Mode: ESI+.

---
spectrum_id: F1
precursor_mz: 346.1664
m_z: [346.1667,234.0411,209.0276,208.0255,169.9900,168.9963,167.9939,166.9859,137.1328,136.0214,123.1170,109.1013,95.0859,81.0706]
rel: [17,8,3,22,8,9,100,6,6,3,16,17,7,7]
Best ion formula, uncertain: C19H24NO5+. The call may need more than this one scan. tR 9.6 min.

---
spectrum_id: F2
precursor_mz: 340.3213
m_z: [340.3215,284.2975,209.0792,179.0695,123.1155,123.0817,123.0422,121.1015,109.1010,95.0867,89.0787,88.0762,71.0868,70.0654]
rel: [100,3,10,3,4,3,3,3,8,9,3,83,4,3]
ion: ["C21H42NO2+ (precursor)",null,null,null,null,null,null,null,"C8H13+",null,null,"C4H10NO+",null,null]
Best ion formula, uncertain: C21H42NO2+. The call may need more than this one scan. (p = 0.60). tR 9.1 min.
Candidates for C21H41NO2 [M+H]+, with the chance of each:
1-morpholin-4-ylheptadecan-1-one, CCCCCCCCCCCCCCCCC(=O)N1CCOCC1 15%
none of these 85%

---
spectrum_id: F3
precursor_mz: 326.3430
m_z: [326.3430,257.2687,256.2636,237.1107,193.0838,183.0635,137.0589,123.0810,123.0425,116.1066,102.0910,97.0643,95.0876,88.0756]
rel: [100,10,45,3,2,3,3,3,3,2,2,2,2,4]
ion: ["C21H44NO+ (precursor)",null,"C16H34NO+",null,null,null,null,null,null,"C6H14NO+","C5H12NO+","C6H9O+",null,"C4H10NO+"]
Likely formula C21H43NO ([M+H]+, ion C21H44NO+). This scan alone may not settle the call. (p = 0.86). tR 9.5 min.
Candidates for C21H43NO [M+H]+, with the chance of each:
amylamine-C16:0, CCCCCCCCCCCCCCCC(=O)NCCCCC 7%
CCCCCCCCCCCCCCCC(=O)NCC(C)CC (in silico) 3%
none of these 90%

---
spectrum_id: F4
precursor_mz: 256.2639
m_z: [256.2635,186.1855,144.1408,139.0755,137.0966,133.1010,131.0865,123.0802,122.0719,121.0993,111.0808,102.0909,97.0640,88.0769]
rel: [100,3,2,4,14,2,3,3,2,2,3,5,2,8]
The ion is C16H34NO+. tR 8.3 min.

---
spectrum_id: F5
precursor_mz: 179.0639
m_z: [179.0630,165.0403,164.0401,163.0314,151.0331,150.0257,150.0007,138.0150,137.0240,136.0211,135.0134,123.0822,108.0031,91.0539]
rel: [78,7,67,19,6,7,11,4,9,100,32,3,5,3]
ion: ["C9H11N2S+ (precursor)",null,"C8H8N2S+•",null,"C7H7N2S+",null,null,null,null,"C7H6NS+","C7H5NS+•",null,null,null]
[M+H]+ of C9H10N2S; best candidate, uncertain: N,N-dimethyl-1,3-benzothiazol-2-amine, CN(C)c1nc2ccccc2s1. (p = 0.67). tR 3.4 min.
Candidates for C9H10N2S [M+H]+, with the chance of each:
N,N-dimethyl-1,3-benzothiazol-2-amine, CN(C)c1nc2ccccc2s1 67%
none of these 33%

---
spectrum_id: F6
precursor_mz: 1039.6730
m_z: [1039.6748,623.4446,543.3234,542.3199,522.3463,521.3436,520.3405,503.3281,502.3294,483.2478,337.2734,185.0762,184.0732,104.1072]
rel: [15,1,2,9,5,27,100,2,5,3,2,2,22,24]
Best ion formula, uncertain: C52H101N2O14P2+. Some main peaks are unassigned, so the spectrum may be mixed. tR 6.9 min.

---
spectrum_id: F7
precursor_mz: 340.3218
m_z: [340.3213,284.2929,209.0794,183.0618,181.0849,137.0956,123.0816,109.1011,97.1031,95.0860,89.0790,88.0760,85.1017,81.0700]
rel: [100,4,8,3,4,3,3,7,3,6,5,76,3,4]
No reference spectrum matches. Tentative formulas, best first: C21H42NO2+, score 0.66. The first would be C21H41NO2 as [M+H]+. Under C21H42NO2+: peaks explained: 109.1011 C8H13+, 95.0860 C7H11+, 88.0760 C4H10NO+, 81.0700 C6H9+. tR 9.2 min.

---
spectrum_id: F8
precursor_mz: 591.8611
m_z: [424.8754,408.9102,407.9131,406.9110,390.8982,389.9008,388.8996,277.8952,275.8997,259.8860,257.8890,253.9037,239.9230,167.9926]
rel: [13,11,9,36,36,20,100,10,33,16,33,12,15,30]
Reads as inorganic or metal-containing ion. (p = 0.80). tR 4.4 min.

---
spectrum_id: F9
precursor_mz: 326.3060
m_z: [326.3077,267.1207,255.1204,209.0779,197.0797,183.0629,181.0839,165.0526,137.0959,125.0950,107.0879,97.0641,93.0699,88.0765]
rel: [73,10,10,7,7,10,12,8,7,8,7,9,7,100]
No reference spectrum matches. Tentative formulas, best first: C20H40NO2+, score 0.47. Small ions: 93.0699 C7H9+, 88.0765 C4H10NO+. tR 8.8 min.

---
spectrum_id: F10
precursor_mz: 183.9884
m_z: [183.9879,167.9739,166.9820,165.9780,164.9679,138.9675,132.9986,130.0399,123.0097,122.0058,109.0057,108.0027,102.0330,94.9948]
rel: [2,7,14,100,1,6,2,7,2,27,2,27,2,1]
ion: ["C7H6NOS2+ (precursor)",null,null,"C7H4NS2+",null,null,null,null,null,"C6H4NS+",null,"C6H4S+•",null,null]
[M+H]+ of C7H5NOS2; best candidate, uncertain: 2-hydroxysulfanyl-1,3-benzothiazole, OSc1nc2ccccc2s1. (p = 0.60). tR 4.4 min.
Candidates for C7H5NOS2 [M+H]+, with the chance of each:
2-hydroxysulfanyl-1,3-benzothiazole, OSc1nc2ccccc2s1 60%
none of these 40%

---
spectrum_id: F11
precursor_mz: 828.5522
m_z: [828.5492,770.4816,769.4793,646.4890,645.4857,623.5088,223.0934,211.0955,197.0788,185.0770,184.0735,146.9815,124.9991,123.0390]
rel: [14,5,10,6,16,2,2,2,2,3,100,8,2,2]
ion: ["C46H80NNaO8P+ (precursor)",null,"C43H71NaO8P+",null,null,null,null,null,null,null,null,"C2H5NaO4P+",null,null]
Best ion formula, uncertain: C46H80NNaO8P+. Class: Glycerophospholipids. (p = 0.89). tR 7.8 min.

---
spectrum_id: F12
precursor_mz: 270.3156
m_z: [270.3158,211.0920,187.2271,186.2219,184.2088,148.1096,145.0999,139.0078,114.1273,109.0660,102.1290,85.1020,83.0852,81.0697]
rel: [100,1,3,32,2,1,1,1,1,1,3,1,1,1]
ion: ["C18H40N+ (precursor)",null,null,"C12H28N+",null,null,null,null,null,null,null,null,null,null]
The ion is C18H40N+. Class: Organonitrogen compounds. This scan alone may not settle the call. (p = 0.96). tR 6.8 min.

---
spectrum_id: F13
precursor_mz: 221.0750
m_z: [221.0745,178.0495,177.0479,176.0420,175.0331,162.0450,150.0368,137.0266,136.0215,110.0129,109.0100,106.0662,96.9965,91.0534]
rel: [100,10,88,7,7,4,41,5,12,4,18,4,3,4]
ion: ["C11H13N2OS+ (precursor)",null,"C9H9N2S+",null,"C9H7N2S+",null,"C8H8NS+",null,"C7H6NS+",null,"C6H5S+",null,null,"C7H7+"]
[M+H]+ of C11H12N2OS; probably 2-(4-Morpholinyl)benzothiazole, c1ccc2sc(N3CCOCC3)nc2c1 or a near isomer. Class: Benzothiazoles. (p = 0.81). tR 6.3 min.
Candidates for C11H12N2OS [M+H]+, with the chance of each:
2-(4-Morpholinyl)benzothiazole, c1ccc2sc(N3CCOCC3)nc2c1 46%
none of these 54%

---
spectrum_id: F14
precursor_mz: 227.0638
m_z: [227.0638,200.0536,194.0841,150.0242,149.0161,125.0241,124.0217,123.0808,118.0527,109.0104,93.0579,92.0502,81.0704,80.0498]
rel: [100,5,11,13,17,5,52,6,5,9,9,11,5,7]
ion: ["C13H11N2S+ (precursor)","C12H10NS+","C13H10N2+•","C7H6N2S+•","C7H5N2S+",null,"C6H6NS+",null,"C7H6N2+•","C6H5S+","C6H7N+•","C6H6N+",null,"C5H6N+"]
[M+H]+ of C13H10N2S; best candidate, uncertain: N-phenyl-1,3-benzothiazol-2-amine, c1ccc(Nc2nc3ccccc3s2)cc1. Class: Benzothiazoles. (p = 0.54). tR 6.2 min.
Candidates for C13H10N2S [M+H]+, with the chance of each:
N-phenyl-1,3-benzothiazol-2-amine, c1ccc(Nc2nc3ccccc3s2)cc1 54%
none of these 46%

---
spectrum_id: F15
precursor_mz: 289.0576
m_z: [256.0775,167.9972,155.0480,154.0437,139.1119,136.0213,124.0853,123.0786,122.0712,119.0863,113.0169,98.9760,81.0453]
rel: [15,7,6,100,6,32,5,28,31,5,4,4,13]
ion: ["C13H12N4S+•",null,null,"C6H8N3S+",null,"C7H6NS+",null,null,"C6H8N3+","C9H11+","C4H5N2S+",null,"C4H5N2+"]
[M+H]+ of C13H12N4S2, probably Cc1ncc(CSc2nc3ccccc3s2)c(N)n1. Class: Benzothiazoles. (p = 0.74). tR 4.1 min.
Candidates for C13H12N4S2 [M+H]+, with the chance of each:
Cc1ncc(CSc2nc3ccccc3s2)c(N)n1 74%
none of these 26%

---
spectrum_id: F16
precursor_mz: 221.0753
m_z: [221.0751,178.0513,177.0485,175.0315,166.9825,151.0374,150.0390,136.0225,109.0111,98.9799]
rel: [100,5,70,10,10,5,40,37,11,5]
ion: ["C11H13N2OS+ (precursor)",null,"C9H9N2S+","C9H7N2S+",null,null,null,"C7H6NS+","C6H5S+",null]
Best ion formula, uncertain: C11H13N2OS+. The call may need more than this one scan. (p = 0.68). tR 7.0 min.
Candidates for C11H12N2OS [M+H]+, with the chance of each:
2-(4-Morpholinyl)benzothiazole, c1ccc2sc(N3CCOCC3)nc2c1 35%
none of these 65%

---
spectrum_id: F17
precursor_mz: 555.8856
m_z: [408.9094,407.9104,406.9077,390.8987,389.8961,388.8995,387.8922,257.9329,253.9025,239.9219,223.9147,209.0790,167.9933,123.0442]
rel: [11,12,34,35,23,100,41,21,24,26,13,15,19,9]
Reads as inorganic or metal-containing ion. (p = 0.80). tR 4.5 min.

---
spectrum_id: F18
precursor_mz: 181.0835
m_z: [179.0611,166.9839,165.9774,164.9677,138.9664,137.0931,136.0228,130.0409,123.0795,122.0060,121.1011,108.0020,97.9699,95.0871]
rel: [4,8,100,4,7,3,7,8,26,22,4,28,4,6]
Best ion formula, uncertain: C8H14NaO3+. The call may need more than this one scan. Some main peaks are unassigned, so the spectrum may be mixed. tR 4.7 min.

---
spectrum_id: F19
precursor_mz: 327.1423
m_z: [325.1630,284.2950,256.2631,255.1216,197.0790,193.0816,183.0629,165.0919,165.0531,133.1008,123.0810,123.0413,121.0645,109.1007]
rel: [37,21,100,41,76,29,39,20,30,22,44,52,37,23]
ion: [null,null,null,null,"C8H14NaO4+",null,"C7H12NaO4+","C10H13O2+","C7H10NaO3+","C10H13+",null,null,"C8H9O+","C8H13+"]
Best ion formula, uncertain: C14H24NaO7+. The call may need more than this one scan. (p = 0.69). tR 9.6 min.

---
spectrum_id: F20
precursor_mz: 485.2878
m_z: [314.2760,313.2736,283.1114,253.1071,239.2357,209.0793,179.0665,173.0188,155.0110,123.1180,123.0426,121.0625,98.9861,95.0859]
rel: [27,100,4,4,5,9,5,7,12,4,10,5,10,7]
ion: [null,"C19H37O3+",null,null,"C16H31O+",null,null,null,"C3H8O5P+",null,null,null,null,"C7H11+"]
A weak lead: LPG 16:0, C22H45O9P, [M+H]+. (p = 0.54). tR 7.2 min.

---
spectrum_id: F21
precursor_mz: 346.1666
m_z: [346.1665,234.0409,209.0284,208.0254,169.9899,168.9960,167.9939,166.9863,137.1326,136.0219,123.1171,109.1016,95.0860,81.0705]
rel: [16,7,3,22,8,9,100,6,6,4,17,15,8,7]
Best ion formula, uncertain: C19H24NO5+. The call may need more than this one scan. tR 9.7 min.

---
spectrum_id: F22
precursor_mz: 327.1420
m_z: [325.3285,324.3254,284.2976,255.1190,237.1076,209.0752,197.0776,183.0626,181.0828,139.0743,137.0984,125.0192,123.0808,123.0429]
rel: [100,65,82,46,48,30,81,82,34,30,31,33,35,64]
Best ion formula, uncertain: C14H24NaO7+. The call may need more than this one scan. tR 9.7 min.

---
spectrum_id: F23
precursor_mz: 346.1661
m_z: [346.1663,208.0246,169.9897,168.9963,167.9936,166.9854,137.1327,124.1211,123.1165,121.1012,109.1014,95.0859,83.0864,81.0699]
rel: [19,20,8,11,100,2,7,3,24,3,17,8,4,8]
ion: ["C19H24NO5+ (precursor)","C9H6NO5+",null,null,null,null,"C10H17+",null,"C9H15+",null,"C8H13+","C7H11+","C6H11+","C6H9+"]
Best ion formula, uncertain: C19H24NO5+. The call may need more than this one scan. (p = 0.74). tR 9.6 min.

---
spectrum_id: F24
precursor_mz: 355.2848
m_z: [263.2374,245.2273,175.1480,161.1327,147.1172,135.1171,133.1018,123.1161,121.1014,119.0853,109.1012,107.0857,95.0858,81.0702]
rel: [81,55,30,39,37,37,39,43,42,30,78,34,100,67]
ion: ["C18H31O+","C18H29+","C13H19+","C12H17+","C11H15+","C10H15+","C10H13+","C9H15+","C9H13+","C9H11+","C8H13+","C8H11+","C7H11+","C6H9+"]
Likely formula C21H38O4 ([M+H]+, ion C21H39O4+). (p = 0.95). tR 8.1 min.

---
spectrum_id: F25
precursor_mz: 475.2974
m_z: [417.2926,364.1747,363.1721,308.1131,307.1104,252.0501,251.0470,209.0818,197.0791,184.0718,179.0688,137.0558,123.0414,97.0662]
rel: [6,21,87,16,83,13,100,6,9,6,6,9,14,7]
ion: [null,null,"C20H28O4P+",null,"C16H20O4P+",null,"C12H12O4P+",null,null,null,null,null,null,null]
Likely formula C28H43O4P ([M+H]+, ion C28H44O4P+). (p = 0.86). tR 8.4 min.
Candidates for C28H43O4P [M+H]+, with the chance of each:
bis(2,4-ditert-butylphenyl) hydrogen phosphate, CC(C)(C)c1ccc(OP(=O)(O)Oc2ccc(C(C)(C)C)cc2C(C)(C)C)c(C(C)(C)C)c1 44%
bis(2,6-ditert-butylphenyl) hydrogen phosphate, CC(C)(C)c1cccc(C(C)(C)C)c1OP(=O)(O)Oc1c(C(C)(C)C)cccc1C(C)(C)C 7%
bis(4-tert-butylphenyl) 2-ethylhexyl phosphate, CCCCC(CC)COP(=O)(Oc1ccc(C(C)(C)C)cc1)Oc1ccc(C(C)(C)C)cc1 4%
CC(C)(C)CC(C)(C)c1ccc(OP(=O)(O)Oc2ccc(C(C)(C)CC(C)(C)C)cc2)cc1 3%
none of these 42%

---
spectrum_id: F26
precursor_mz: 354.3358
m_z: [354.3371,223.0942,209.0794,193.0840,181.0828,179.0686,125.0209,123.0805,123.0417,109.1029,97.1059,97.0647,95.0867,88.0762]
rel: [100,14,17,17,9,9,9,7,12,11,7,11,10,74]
The ion is C22H44NO2+. This scan alone may not settle the call. tR 9.5 min.

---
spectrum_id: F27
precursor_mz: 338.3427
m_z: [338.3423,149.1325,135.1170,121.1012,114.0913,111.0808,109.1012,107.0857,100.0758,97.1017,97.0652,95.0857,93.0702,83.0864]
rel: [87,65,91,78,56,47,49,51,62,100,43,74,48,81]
ion: ["C22H44NO+ (precursor)","C11H17+","C10H15+","C9H13+","C6H12NO+","C7H11O+","C8H13+","C8H11+","C5H10NO+","C7H13+","C6H9O+","C7H11+","C7H9+","C6H11+"]
Likely formula C22H43NO ([M+H]+, ion C22H44NO+). Class: Fatty Acyls. (p = 0.97). tR 9.7 min.

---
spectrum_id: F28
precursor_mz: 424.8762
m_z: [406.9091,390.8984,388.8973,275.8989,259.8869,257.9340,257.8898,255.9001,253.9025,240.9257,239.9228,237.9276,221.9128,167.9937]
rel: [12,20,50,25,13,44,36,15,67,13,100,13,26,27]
Reads as inorganic or metal-containing ion. (p = 0.80). tR 4.4 min.

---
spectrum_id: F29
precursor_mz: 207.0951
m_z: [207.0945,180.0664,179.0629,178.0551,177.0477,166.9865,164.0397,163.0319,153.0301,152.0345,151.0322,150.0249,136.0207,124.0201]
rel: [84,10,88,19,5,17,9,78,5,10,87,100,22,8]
ion: ["C11H15N2S+ (precursor)",null,"C9H11N2S+","C9H10N2S+•","C9H9N2S+",null,null,"C8H7N2S+",null,null,"C7H7N2S+","C7H6N2S+•","C7H6NS+",null]
[M+H]+ of C11H14N2S; best candidate, uncertain: N,N-diethyl-1,3-benzothiazol-2-amine, CCN(CC)c1nc2ccccc2s1. Class: Benzothiazoles. (p = 0.66). tR 4.5 min.
Candidates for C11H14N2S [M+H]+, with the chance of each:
N,N-diethyl-1,3-benzothiazol-2-amine, CCN(CC)c1nc2ccccc2s1 66%
none of these 34%

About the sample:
Source given for the study: food metagenome
Acquired on: maXis
Study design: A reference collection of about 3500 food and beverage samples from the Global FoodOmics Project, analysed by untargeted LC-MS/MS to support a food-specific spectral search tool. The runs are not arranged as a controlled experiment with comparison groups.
Extract: ethanol
Material: food and beverage
Method: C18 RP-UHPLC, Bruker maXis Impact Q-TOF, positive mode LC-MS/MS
Title: Global Foodomics dataset 3500
